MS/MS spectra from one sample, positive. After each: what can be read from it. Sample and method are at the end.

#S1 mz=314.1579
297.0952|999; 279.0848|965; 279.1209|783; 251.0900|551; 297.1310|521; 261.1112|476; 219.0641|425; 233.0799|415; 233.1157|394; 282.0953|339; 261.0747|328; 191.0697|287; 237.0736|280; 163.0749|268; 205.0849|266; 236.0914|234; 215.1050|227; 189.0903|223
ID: Precursor loses NH3 to 297.1310, H2O + NH3 to 279.1209. Formula: undetermined. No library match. RT 3.1 min.

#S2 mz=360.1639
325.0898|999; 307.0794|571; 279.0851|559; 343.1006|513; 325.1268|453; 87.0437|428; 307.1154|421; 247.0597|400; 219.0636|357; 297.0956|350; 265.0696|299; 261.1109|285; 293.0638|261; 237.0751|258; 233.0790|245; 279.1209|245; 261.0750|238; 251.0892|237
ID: Precursor loses H2O + NH3 to 325.1268. Assigned ions: 325.1268 C16H21O7+, 307.1154 C16H19O6+, 279.0851 C14H15O6+, 87.0437 C4H7O2+. C16H26NO8+; most likely C16H22O8 as [M+NH4]+. No structure assigned. Confidence 0.83. RT 2.8 min.

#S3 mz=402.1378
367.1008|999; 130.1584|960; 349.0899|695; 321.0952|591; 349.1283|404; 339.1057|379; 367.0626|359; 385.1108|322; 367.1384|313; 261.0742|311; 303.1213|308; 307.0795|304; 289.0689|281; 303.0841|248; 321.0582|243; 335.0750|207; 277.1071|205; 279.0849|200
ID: Likely metal adduct ion. Confidence 0.52. RT 2.8 min.

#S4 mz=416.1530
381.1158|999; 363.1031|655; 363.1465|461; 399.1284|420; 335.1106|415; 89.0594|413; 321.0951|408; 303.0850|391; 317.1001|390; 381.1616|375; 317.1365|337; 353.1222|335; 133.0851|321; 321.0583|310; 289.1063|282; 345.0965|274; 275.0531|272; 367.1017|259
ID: Precursor loses H2O + NH3 to 381.1158. C18H26NO10+; most likely C18H22O10 as [M+NH4]+. No structure assigned. A better scan would help confirm this. Confidence 0.91. RT 3.4 min.

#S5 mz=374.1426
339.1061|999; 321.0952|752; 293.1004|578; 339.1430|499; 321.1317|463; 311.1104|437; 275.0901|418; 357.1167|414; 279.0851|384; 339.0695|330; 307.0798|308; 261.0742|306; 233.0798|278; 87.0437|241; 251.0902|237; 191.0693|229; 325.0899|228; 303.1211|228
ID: Precursor loses NH3 to 357.1167, H2O + NH3 to 339.1061. C16H24NO9+; most likely C16H20O9 as [M+NH4]+. No structure assigned. A better scan would help confirm this. Confidence 0.84. RT 3.3 min.

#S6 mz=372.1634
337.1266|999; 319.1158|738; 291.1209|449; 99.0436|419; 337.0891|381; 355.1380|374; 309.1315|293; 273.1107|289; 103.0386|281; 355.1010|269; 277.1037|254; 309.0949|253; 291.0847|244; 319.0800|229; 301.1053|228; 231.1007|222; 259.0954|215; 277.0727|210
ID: Probably not a sample metabolite as such: calcium adduct ion, CaC17H31NO3Cl+. Confidence 0.57. RT 3.6 min.

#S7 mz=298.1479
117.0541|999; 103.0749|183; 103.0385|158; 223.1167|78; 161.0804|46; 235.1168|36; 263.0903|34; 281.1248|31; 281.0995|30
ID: Fragment formulas: 223.1167 C9H19O6+, 117.0541 C5H9O3+, 103.0749 C5H11O2+, 103.0385 C4H7O3+. [M+NH4]+ of C11H20O8; best candidate, uncertain: COC(=O)COCCOCCOCCOCC(=O)O. Confidence 0.57. RT 3.4 min.
Possible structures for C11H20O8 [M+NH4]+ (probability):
COC(=O)COCCOCCOCCOCC(=O)O, p=0.57
none of these, p=0.43

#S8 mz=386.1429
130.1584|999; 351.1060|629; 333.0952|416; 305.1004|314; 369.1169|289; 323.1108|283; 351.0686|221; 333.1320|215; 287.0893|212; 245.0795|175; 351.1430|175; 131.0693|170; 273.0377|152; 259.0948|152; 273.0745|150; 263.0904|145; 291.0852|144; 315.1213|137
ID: Precursor loses NH3 to 369.1169, H2O + NH3 to 351.1060. Composition C17H24NO9+; not identified further. A better scan would help confirm this. Confidence 0.96. RT 3.0 min.

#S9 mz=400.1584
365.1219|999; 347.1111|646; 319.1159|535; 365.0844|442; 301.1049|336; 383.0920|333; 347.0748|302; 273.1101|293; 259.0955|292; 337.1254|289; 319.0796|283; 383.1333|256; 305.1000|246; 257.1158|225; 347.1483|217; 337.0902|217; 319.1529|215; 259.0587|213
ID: Precursor loses H2O + NH3 to 365.1219. C18H26NO9+; most likely C18H22O9 as [M+NH4]+. No structure assigned. A better scan would help confirm this. Confidence 0.89. RT 3.2 min.

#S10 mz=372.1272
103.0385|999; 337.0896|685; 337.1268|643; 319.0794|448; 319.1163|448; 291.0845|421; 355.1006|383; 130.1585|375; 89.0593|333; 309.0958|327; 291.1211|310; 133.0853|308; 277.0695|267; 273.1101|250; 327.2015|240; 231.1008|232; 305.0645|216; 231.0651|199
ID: Precursor loses NH3 to 355.1006, H2O + NH3 to 337.0896. Composition C16H22NO9+; not identified further. A better scan would help confirm this. Confidence 0.94. RT 3.1 min.

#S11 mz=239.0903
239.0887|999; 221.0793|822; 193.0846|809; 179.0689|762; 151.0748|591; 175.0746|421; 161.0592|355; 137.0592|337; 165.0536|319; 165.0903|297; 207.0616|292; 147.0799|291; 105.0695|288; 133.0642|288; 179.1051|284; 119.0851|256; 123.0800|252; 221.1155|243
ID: Precursor loses H2O to 221.0793, CH2O2 to 193.0846, C2H4O2 to 179.0689, CH2O2 + H2O to 175.0746. By mass alone: 165.0903 C10H13O2+, 151.0748 C9H11O2+, 137.0592 C8H9O2+, 119.0851 C9H11+, 105.0695 C8H9+. Formula: undetermined. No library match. RT 3.3 min.

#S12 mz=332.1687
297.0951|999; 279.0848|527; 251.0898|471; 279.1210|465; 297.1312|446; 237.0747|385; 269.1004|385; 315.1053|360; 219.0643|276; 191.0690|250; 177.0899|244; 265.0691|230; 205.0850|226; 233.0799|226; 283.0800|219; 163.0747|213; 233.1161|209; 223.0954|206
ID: Precursor loses H2O + NH3 to 297.1312. C15H26NO7+; most likely C15H22O7 as [M+NH4]+. No structure assigned. Confidence 0.87. RT 3.3 min.

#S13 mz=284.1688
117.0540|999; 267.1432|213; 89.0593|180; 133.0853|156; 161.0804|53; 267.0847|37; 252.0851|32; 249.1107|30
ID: Precursor loses NH3 to 267.1432. Fragments: 267.1432 C11H23O7+, 133.0853 C6H13O3+, 117.0540 C5H9O3+, 89.0593 C4H9O2+. [M+NH4]+ of C11H22O7; best candidate, uncertain: COC(=O)COCCOCCOCCOCCO. Confidence 0.69. RT 3.3 min.
Possible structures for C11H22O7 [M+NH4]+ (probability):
COC(=O)COCCOCCOCCOCCO, p=0.69
none of these, p=0.31

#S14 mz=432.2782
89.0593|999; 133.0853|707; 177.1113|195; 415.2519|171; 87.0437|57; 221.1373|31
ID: Precursor loses NH3 to 415.2519. Peaks explained: 177.1113 C8H17O4+, 133.0853 C6H13O3+, 89.0593 C4H9O2+. [M+NH4]+ of C18H38O10, probably Nonaethylene glycol, OCCOCCOCCOCCOCCOCCOCCOCCOCCO. Confidence 0.88. RT 3.7 min.
Possible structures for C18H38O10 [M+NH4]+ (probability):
Nonaethylene glycol, OCCOCCOCCOCCOCCOCCOCCOCCOCCO, p=0.88
none of these, p=0.12

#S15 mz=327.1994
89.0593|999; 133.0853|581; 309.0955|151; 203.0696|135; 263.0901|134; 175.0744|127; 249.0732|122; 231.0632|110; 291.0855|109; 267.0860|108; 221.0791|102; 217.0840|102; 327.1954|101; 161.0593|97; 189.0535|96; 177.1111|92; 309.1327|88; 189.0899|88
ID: Assigned ions: 177.1111 C8H17O4+, 175.0744 C11H11O2+, 161.0593 C10H9O2+, 133.0853 C6H13O3+, 89.0593 C4H9O2+. [M+H]+ of C14H30O8; best candidate, uncertain: heptaethylene glycol, OCCOCCOCCOCCOCCOCCOCCO. Class: Organooxygen compounds. Confidence 0.62. RT 3.2 min.
Possible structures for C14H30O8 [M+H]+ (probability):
heptaethylene glycol, OCCOCCOCCOCCOCCOCCOCCO, p=0.62
none of these, p=0.38

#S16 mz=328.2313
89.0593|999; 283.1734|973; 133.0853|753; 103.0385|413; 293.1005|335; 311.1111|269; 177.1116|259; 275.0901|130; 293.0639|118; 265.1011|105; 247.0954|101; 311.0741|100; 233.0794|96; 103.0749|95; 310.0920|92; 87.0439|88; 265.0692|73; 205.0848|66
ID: Precursor loses C2H7N to 283.1734. Assigned ions: 283.1734 C12H27O7+, 133.0853 C6H13O3+, 89.0593 C4H9O2+. C14H34NO7+; most likely C14H30O7 as [M+NH4]+. No structure assigned. Confidence 0.90. RT 2.9 min.

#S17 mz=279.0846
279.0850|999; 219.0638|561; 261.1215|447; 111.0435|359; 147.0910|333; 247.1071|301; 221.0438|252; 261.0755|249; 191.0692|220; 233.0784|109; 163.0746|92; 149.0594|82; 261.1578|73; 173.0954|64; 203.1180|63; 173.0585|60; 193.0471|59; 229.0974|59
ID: Precursor loses CH2O2 to 233.0784, C2H4O2 to 219.0638. Peaks explained: 261.0755 C14H13O5+, 221.0438 C11H9O5+, 219.0638 C12H11O4+, 111.0435 C6H7O2+. Tentative composition C14H15O6+. Confidence 0.72. RT 3.1 min.

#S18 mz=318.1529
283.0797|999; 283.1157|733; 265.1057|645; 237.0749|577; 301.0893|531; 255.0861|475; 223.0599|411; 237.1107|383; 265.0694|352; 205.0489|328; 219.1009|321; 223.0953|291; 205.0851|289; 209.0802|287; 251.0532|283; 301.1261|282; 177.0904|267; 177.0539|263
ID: Precursor loses NH3 to 301.1261, H2O + NH3 to 283.1157. Formula: undetermined. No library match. RT 3.0 min.

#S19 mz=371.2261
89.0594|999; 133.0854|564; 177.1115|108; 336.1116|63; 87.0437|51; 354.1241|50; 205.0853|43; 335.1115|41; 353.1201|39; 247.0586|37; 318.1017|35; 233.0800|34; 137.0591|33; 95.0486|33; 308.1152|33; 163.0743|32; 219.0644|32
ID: Main product ions: 177.1115 C8H17O4+, 133.0854 C6H13O3+, 89.0594 C4H9O2+, 87.0437 C4H7O2+. [M+H]+ of C16H34O9; best candidate, uncertain: Octaethylene glycol, OCCOCCOCCOCCOCCOCCOCCOCCO. Confidence 0.63. RT 3.6 min.
Possible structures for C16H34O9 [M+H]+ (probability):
Octaethylene glycol, OCCOCCOCCOCCOCCOCCOCCOCCO, p=0.63
none of these, p=0.37

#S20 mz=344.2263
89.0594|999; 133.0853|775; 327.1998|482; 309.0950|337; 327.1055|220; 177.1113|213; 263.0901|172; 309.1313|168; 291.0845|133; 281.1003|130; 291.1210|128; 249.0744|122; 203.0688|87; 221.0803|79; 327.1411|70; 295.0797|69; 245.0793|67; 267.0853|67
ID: Precursor loses NH3 to 327.1998. Fragment formulas: 133.0853 C6H13O3+, 89.0594 C4H9O2+. Likely heptaethylene glycol, OCCOCCOCCOCCOCCOCCOCCO or a close isomer (C14H30O8, [M+NH4]+). Confidence 0.88. RT 3.3 min.
Possible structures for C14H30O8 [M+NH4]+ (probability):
heptaethylene glycol, OCCOCCOCCOCCOCCOCCOCCO, p=0.14
none of these, p=0.86

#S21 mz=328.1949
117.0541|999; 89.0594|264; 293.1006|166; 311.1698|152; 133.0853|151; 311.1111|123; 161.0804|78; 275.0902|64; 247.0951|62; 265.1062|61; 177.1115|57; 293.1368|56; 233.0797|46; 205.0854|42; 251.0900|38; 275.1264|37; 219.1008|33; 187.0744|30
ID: Main product ions: 311.1698 C13H27O8+, 117.0541 C5H9O3+, 89.0594 C4H9O2+. Tentatively COC(=O)COCCOCCOCCOCCOCCO or a related isomer (C13H26O8, [M+NH4]+). Confidence 0.52. RT 3.6 min.
Possible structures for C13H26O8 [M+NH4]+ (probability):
COC(=O)COCCOCCOCCOCCOCCO, p=0.24
none of these, p=0.76

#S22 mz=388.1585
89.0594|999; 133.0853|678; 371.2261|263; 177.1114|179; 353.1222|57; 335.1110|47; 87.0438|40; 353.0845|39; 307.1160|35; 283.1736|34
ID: Fragment formulas: 133.0853 C6H13O3+, 89.0594 C4H9O2+. C17H26NO9+; most likely C17H22O9 as [M+NH4]+. No structure assigned. Confidence 0.86. RT 3.3 min.

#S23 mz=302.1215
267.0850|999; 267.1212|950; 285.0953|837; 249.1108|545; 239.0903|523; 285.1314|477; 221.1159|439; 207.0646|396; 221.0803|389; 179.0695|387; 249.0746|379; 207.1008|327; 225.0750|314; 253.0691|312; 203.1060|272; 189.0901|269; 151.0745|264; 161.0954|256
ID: Precursor loses NH3 to 285.0953, H2O + NH3 to 267.0850. Tentative composition C13H20NO7+. Confidence 0.67. RT 3.6 min.

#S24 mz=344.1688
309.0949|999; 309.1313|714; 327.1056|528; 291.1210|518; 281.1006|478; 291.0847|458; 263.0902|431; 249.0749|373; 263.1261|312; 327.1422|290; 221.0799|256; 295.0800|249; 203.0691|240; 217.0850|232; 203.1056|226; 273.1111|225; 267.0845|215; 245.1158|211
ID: Precursor loses NH3 to 327.1422, H2O + NH3 to 309.1313. Main product ions: 309.1313 C16H21O6+, 291.1210 C16H19O5+, 281.1006 C14H17O6+, 263.1261 C15H19O4+, 263.0902 C14H15O5+, 249.0749 C13H13O5+. C16H26NO7+; most likely C16H22O7 as [M+NH4]+. No structure assigned. Confidence 0.98. RT 3.5 min.

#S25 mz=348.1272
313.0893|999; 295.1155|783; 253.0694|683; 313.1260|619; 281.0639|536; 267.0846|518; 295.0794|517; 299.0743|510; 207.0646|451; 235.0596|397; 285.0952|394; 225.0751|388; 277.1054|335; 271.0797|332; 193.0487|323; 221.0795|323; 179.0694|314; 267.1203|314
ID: Precursor loses H2O + NH3 to 313.0893. Fragments: 299.0743 C13H15O8+, 295.0794 C14H15O7+, 281.0639 C13H13O7+, 267.0846 C13H15O6+, 253.0694 C12H13O6+, 207.0646 C11H11O4+. C14H22NO9+; most likely C14H18O9 as [M+NH4]+. No structure assigned. Confidence 0.98. RT 3.3 min.

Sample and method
Source given for the study: environmental samples
Acquired on: Q Exactive
Sample: material: soil dissolved organic matter; method: C18 reverse phase, positive mode, Q Exactive; extract: solid phase extraction (PPL), methanol
Study: Soil DOM
Repository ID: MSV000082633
